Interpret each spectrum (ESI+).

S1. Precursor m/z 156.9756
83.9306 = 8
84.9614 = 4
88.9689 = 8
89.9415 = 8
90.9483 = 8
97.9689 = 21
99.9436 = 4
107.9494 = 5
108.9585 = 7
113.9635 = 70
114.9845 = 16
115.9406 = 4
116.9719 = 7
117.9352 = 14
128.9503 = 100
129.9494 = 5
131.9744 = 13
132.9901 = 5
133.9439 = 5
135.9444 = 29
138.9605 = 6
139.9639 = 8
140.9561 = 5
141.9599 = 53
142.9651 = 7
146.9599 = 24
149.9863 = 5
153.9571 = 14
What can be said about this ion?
Reads as inorganic or metal-containing ion. Eluted at 15.0 min.

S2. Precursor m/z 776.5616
86.0964 = 9 C5H12N+
124.9992 = 10 C2H6O4P+
146.9823 = 18
184.0737 = 100 C5H15NO4P+
185.0769 = 3
385.2760 = 7
386.2735 = 2
575.5028 = 4 C37H67O4+
597.4845 = 8 C32H70O7P+
598.4874 = 3
721.4751 = 3
774.5908 = 2
776.5630 = 2 C45H79NO7P+ precursor
Annotation?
C45H79NO7P+; most likely C45H78NO7P as [M+H]+. No structure assigned. Class: Glycerophospholipids. Eluted at 12.0 min.

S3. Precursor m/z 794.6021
124.9998 = 7 C2H6O4P+
184.0735 = 100 C5H15NO4P+
185.0780 = 7
478.3293 = 3
651.5308 = 11 C36H76O7P+
652.5391 = 5
790.5674 = 5
792.5636 = 4
792.6050 = 4
794.6052 = 20 C46H85NO7P+ precursor
Which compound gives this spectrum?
Ion formula probably C46H85NO7P+. Class: Glycerophospholipids. Eluted at 10.8 min.

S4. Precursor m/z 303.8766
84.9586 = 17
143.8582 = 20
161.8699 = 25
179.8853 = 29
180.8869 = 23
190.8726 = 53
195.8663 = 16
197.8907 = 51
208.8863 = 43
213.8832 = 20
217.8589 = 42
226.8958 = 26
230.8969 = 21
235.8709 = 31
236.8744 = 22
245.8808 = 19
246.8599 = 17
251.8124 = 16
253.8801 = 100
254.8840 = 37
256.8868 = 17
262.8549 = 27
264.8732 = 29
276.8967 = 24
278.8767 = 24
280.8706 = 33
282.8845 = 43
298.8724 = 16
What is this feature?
Reads as inorganic or metal-containing ion. Eluted at 15.0 min.

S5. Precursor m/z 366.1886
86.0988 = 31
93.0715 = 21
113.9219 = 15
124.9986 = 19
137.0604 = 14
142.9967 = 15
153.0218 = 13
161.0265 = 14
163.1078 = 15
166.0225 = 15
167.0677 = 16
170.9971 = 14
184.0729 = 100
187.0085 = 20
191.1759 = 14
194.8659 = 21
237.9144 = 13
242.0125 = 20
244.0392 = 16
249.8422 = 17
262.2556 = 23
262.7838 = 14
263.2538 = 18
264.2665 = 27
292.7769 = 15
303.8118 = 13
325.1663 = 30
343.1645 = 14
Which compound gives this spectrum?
Low-mass fragments fit 163.1078 C6H15N2O3+, 137.0604 C8H9O2+. Eluted at 10.3 min.

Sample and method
Organism or sample type: Homo sapiens
Acquired on: maXis 4G
Study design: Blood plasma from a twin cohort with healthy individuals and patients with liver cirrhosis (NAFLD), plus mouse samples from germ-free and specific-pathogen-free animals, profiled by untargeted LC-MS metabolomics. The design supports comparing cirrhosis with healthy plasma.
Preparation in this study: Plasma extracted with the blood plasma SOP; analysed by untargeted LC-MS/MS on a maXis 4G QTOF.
Material: blood plasma
Clinical group: healthy
Project: Nobel twin study blood plasma
MassIVE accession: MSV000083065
